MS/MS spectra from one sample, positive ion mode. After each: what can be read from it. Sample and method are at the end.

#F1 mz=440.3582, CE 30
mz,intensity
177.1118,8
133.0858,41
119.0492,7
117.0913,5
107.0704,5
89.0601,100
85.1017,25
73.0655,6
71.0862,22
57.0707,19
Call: [M+NH4]+ of C22H46O7; a weak lead is CCCCCCCCCCOCCOCCOCCOCCOCCOCCO or something close to it. Class: Organooxygen compounds. Confidence 0.63. It comes off at 6.7 min.
Fragment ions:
  177.1118: C8H17O4+
  133.0858: C6H13O3+
  119.0492: C8H7O+
  117.0913: C6H13O2+
  107.0704: C4H11O3+
  89.0601: C4H9O2+
  85.1017: C6H13+
  73.0655: C4H9O+
  71.0862: C5H11+
  57.0707: C4H9+
Candidates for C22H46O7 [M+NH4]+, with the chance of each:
  CCCCCCCCCCOCCOCCOCCOCCOCCOCCO (63%)
  CC(C)CCCCCCCOCCOCCOCCOCCOCCOCCO (6%)
  something else (31%)

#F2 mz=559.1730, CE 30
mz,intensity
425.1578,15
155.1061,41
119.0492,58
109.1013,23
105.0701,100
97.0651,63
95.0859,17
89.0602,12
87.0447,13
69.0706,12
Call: Fragments with one fitting formula: 109.1013 C8H13+, 105.0701 C8H9+, 97.0651 C6H9O+, 95.0859 C7H11+, 89.0602 C4H9O2+, 87.0447 C4H7O2+, 69.0706 C5H9+. It comes off at 6.7 min.

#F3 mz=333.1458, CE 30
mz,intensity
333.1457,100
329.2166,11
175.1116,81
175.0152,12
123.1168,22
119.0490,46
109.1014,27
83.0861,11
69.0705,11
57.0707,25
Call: Likely formula C20H22O3 ([M+Na]+, ion C20H22NaO3+). Another ion of the same compound would help confirm this. Confidence 0.81. It comes off at 6.7 min.
Fragment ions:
  333.1457: C20H22NaO3+ (precursor)
  175.1116: C12H15O+
  119.0490: C8H7O+
  109.1014: C8H13+
  83.0861: C6H11+
  69.0705: C5H9+
  57.0707: C4H9+

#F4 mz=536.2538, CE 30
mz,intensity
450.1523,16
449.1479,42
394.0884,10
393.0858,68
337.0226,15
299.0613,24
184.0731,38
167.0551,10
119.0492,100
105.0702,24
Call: Fragments with one fitting formula: 105.0702 C8H9+. It comes off at 6.7 min.

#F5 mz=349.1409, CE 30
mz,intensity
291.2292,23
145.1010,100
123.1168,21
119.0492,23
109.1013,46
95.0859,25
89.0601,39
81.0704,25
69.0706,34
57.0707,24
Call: Likely formula C20H22O4 ([M+Na]+, ion C20H22NaO4+). Confidence 0.78. It comes off at 6.7 min.
Fragment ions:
  145.1010: C11H13+
  119.0492: C8H7O+
  109.1013: C8H13+
  95.0859: C7H11+
  81.0704: C6H9+
  69.0706: C5H9+
  57.0707: C4H9+
Candidates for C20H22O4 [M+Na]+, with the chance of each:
  2-[4-[4-[4-(carboxymethyl)phenyl]butyl]phenyl]acetic acid, O=C(O)Cc1ccc(CCCCc2ccc(CC(=O)O)cc2)cc1 (10%)
  something else (90%)

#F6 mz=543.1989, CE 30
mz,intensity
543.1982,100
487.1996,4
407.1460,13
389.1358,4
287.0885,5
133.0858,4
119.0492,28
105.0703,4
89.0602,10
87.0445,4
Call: Tentative formulas, best first: C30H32NaO8+ 0.60. Top candidate: [M+Na]+ of C30H32O8. Under C30H32NaO8+: fragments: 407.1460 C22H24NaO6+, 389.1358 C22H22NaO5+, 287.0885 C14H16NaO5+, 119.0492 C8H7O+, 105.0703 C8H9+, 87.0445 C4H7O2+. It comes off at 6.7 min.

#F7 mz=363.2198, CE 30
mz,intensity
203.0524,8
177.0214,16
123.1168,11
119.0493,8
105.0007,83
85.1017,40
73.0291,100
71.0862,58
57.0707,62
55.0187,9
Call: Likely formula C18H34O5S ([M+H]+, ion C18H35O5S+). Confidence 0.78. It comes off at 6.7 min.
Fragment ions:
  177.0214: C6H9O4S+
  119.0493: C8H7O+
  105.0007: C3H5O2S+
  85.1017: C6H13+
  73.0291: C3H5O2+
  71.0862: C5H11+
  57.0707: C4H9+
  55.0187: C3H3O+

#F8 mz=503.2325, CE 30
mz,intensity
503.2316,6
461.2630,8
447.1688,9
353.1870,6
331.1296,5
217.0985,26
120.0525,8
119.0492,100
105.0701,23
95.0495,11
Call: Tentative formulas, best first: C24H41O7P2+ 0.70. Under C24H41O7P2+: fragment formulas: 447.1688 C20H33O7P2+, 353.1870 C19H30O4P+, 217.0985 C10H18O3P+, 119.0492 C8H7O+, 105.0701 C8H9+, 95.0495 C6H7O+. The spectrum may be mixed. It comes off at 6.7 min.

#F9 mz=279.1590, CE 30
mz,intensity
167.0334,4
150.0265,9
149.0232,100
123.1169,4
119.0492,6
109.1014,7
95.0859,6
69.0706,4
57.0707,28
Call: [M+H]+ of C16H22O4; a weak lead is Dibutyl phthalate, CCCCOC(=O)c1ccccc1C(=O)OCCCC or something close to it. Class: Benzene and substituted derivatives. Confidence 0.65. It comes off at 6.7 min.
Fragment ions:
  167.0334: C8H7O4+
  149.0232: C8H5O3+
  119.0492: C8H7O+
  109.1014: C8H13+
  95.0859: C7H11+
  69.0706: C5H9+
  57.0707: C4H9+
Candidates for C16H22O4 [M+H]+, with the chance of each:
  Dibutyl phthalate, CCCCOC(=O)c1ccccc1C(=O)OCCCC (65%)
  Diisobutyl phthalate, CC(C)COC(=O)c1ccccc1C(=O)OCC(C)C (8%)
  something else (27%)

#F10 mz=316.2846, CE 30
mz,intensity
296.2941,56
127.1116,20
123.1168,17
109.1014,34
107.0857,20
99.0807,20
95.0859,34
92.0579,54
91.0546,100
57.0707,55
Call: Ion formula probably C18H38NO3+. Confidence 0.86. It comes off at 6.7 min.
Fragment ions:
  127.1116: C8H15O+
  109.1014: C8H13+
  107.0857: C8H11+
  99.0807: C6H11O+
  95.0859: C7H11+
  91.0546: C7H7+
  57.0707: C4H9+

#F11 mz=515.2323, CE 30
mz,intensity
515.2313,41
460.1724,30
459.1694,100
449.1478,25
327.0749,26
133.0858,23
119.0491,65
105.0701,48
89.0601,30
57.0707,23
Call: Losses from the precursor: C4H8 to 459.1694. Fragments with one fitting formula: 133.0858 C6H13O3+, 105.0701 C8H9+, 89.0601 C4H9O2+. It comes off at 6.7 min.

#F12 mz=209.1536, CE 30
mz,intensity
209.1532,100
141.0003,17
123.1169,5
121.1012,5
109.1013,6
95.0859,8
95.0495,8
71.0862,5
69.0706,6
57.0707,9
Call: Likely formula C13H20O2 ([M+H]+, ion C13H21O2+). Confidence 0.84. It comes off at 6.8 min.
Fragment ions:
  209.1532: C13H21O2+ (precursor)
  121.1012: C9H13+
  109.1013: C8H13+
  95.0859: C7H11+
  95.0495: C6H7O+
  71.0862: C5H11+
  69.0706: C5H9+
  57.0707: C4H9+

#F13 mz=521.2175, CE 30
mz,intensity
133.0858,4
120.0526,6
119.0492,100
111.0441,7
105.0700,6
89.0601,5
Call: Fragments with one fitting formula: 111.0441 C6H7O2+, 105.0700 C8H9+, 89.0601 C4H9O2+. Tentative formulas, best first: C18H37N2O15+ 0.17; C31H29N4O4+ 0.09. It comes off at 6.8 min.

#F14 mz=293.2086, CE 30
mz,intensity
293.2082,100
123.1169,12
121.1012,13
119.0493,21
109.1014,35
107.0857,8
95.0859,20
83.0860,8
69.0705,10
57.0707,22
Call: Fragments with one fitting formula: 109.1014 C8H13+, 95.0859 C7H11+, 83.0860 C6H11+, 69.0705 C5H9+. It comes off at 6.8 min.

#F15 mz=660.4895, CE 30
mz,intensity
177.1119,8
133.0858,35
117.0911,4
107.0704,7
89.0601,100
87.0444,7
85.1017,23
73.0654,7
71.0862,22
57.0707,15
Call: [M+NH4]+ of C32H66O12; a weak lead is CCCCCCCCCCOCCOCCOCCOCCOCCOCCOCCOCCOCCOCCOCCO or something close to it. Class: Organooxygen compounds. Confidence 0.61. It comes off at 6.8 min.
Fragment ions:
  177.1119: C8H17O4+
  133.0858: C6H13O3+
  117.0911: C6H13O2+
  107.0704: C4H11O3+
  89.0601: C4H9O2+
  87.0444: C4H7O2+
  85.1017: C6H13+
  73.0654: C4H9O+
  71.0862: C5H11+
  57.0707: C4H9+
Candidates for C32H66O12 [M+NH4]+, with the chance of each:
  CCCCCCCCCCOCCOCCOCCOCCOCCOCCOCCOCCOCCOCCOCCO (61%)
  something else (39%)

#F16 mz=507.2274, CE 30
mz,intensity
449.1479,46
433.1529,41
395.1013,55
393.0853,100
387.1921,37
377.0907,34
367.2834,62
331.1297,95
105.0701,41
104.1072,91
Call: Fragments with one fitting formula: 105.0701 C8H9+, 104.1072 C5H14NO+. It comes off at 6.8 min.

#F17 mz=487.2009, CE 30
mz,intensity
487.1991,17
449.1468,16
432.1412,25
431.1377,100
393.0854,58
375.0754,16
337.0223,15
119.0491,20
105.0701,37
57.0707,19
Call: Fragments with one fitting formula: 105.0701 C8H9+. It comes off at 6.8 min.

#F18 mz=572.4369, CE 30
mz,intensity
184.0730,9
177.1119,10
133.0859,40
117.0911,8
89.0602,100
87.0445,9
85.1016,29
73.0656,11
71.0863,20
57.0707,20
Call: [M+NH4]+ of C28H58O10; a weak lead is CCCCCCCCCCOCCOCCOCCOCCOCCOCCOCCOCCOCCO or something close to it. Class: Organooxygen compounds. Confidence 0.52. It comes off at 6.8 min.
Fragment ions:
  177.1119: C8H17O4+
  133.0859: C6H13O3+
  117.0911: C6H13O2+
  89.0602: C4H9O2+
  87.0445: C4H7O2+
  85.1016: C6H13+
  73.0656: C4H9O+
  71.0863: C5H11+
  57.0707: C4H9+
Candidates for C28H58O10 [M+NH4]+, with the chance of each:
  CCCCCCCCCCOCCOCCOCCOCCOCCOCCOCCOCCOCCO (52%)
  CC(C)CCCCCCCOCCOCCOCCOCCOCCOCCOCCOCCOCCO (4%)
  something else (44%)

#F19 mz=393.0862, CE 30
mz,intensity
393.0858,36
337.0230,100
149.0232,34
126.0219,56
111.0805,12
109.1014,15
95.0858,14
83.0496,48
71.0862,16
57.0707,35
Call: Fragments with one fitting formula: 111.0805 C7H11O+, 109.1014 C8H13+, 95.0858 C7H11+, 83.0496 C5H7O+, 71.0862 C5H11+. It comes off at 6.8 min.

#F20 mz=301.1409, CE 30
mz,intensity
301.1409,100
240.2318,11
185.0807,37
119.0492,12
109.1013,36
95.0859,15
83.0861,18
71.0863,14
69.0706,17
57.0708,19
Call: Ion formula probably C16H22NaO4+. Confidence 0.61. It comes off at 6.8 min.
Fragment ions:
  301.1409: C16H22NaO4+ (precursor)
  185.0807: C9H13O4+
  119.0492: C8H7O+
  109.1013: C8H13+
  95.0859: C7H11+
  83.0861: C6H11+
  71.0863: C5H11+
  69.0706: C5H9+
  57.0708: C4H9+

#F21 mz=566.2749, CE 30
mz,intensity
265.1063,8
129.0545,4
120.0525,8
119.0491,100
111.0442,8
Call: Likely formula C32H36O8 ([M+NH4]+, ion C32H40NO8+). Confidence 0.83. It comes off at 6.8 min.
Fragment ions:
  129.0545: C6H9O3+
  119.0491: C8H7O+
  111.0442: C6H7O2+

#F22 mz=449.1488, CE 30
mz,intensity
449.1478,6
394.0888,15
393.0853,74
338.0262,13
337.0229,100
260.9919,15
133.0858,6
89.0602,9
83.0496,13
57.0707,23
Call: Ion formula probably C19H31O8P2+. It comes off at 6.8 min.

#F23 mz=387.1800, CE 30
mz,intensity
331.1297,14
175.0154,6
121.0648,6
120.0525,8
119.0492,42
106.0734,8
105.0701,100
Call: [M+H]+ of C22H26O6; a weak lead is Cc1ccc(C2OC3COC(c4ccc(C)cc4)OC3C(C(O)CO)O2)cc1 or something close to it. Confidence 0.51. It comes off at 6.8 min.
Fragment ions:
  121.0648: C8H9O+
  119.0492: C8H7O+
  105.0701: C8H9+
Candidates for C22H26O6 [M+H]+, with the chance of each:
  Cc1ccc(C2OC3COC(c4ccc(C)cc4)OC3C(C(O)CO)O2)cc1 (25%)
  Cc1cccc(C2OC3COC(c4cccc(C)c4)OC3C(C(O)CO)O2)c1 (5%)
  Cc1ccccc1C1OC2COC(c3ccccc3C)OC2C(C(O)CO)O1 (5%)
  Cc1ccc(C2OCC(C(O)C(O)C3COC(c4ccc(C)cc4)O3)O2)cc1 (5%)
  Cc1ccc(C2OCC(C3OC(c4ccc(C)cc4)OC3C(O)CO)O2)cc1 (4%)
  something else (56%)

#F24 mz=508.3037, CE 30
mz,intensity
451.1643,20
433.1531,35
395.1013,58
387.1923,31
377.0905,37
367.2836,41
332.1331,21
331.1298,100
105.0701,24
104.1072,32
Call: Ion formula probably C24H47NO8P+. Some main peaks are unassigned, so the spectrum may be mixed. The spectrum may be mixed. It comes off at 6.9 min.

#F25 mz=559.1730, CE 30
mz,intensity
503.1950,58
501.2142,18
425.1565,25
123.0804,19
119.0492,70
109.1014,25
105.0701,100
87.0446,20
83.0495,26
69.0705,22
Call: Fragments with one fitting formula: 123.0804 C8H11O+, 109.1014 C8H13+, 105.0701 C8H9+, 87.0446 C4H7O2+, 83.0495 C5H7O+, 69.0705 C5H9+. It comes off at 6.9 min.

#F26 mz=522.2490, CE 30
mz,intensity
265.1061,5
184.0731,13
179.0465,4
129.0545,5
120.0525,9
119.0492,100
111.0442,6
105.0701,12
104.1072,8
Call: Fragments with one fitting formula: 129.0545 C6H9O3+, 111.0442 C6H7O2+, 105.0701 C8H9+, 104.1072 C5H14NO+. Tentative formulas, best first: C25H41NNaO7S+ 0.15. It comes off at 6.9 min.

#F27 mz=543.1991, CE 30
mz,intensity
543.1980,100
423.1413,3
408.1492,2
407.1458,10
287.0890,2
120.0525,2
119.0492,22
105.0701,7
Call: Fragments with one fitting formula: 105.0701 C8H9+. It comes off at 6.9 min.

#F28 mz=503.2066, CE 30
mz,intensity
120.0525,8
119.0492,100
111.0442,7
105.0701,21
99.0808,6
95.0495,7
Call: Tentative formulas, best first: C30H31O7+ 0.84. Under C30H31O7+: fragment formulas: 119.0492 C8H7O+, 111.0442 C6H7O2+, 105.0701 C8H9+, 99.0808 C6H11O+, 95.0495 C6H7O+. It comes off at 6.9 min.

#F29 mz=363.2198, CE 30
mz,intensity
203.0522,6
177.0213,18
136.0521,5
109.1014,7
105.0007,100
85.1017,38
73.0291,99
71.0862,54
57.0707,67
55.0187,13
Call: Likely formula C18H34O5S ([M+H]+, ion C18H35O5S+). Confidence 0.77. It comes off at 6.9 min.
Fragment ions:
  177.0213: C6H9O4S+
  109.1014: C8H13+
  105.0007: C3H5O2S+
  85.1017: C6H13+
  73.0291: C3H5O2+
  71.0862: C5H11+
  57.0707: C4H9+
  55.0187: C3H3O+

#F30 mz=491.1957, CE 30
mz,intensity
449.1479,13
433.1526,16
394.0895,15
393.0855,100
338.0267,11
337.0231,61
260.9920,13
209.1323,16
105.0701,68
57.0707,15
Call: Fragments with one fitting formula: 105.0701 C8H9+. It comes off at 6.9 min.

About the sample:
Source: Cricetulus griseus
Instrument: Thermo Q Exactive Orbitrap
Extract: acidified chloroform/methanol (1:2)
Material: Golgi membrane from CHO cells
This injection: chromatography: Reversed phase; ACQUITY BEH C8 column (2.1 × 100 mm, 1.7 µm); Golgi membrane sample
Dataset: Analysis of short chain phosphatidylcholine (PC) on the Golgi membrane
